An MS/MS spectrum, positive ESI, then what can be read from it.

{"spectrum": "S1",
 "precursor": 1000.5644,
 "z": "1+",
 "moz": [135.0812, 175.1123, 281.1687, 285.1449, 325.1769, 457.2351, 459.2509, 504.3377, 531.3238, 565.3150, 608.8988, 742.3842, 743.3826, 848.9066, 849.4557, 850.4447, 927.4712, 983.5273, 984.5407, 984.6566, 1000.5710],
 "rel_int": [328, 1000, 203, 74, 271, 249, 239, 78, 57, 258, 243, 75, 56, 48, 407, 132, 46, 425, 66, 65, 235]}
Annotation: Neutral losses: NH3 to 983.5273. By mass alone: 135.0812 C9H11O+. Formula: undetermined. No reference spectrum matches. RT 233 s.

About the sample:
Acquired on: 6560 Q-TOF LC/MS
Study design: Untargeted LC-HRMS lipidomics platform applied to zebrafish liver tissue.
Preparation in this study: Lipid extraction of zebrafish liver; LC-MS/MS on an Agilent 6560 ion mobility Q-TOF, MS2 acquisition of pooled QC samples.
Run type: pooled QC
Dataset: Lipidomics of zebrafish liver tissues
Repository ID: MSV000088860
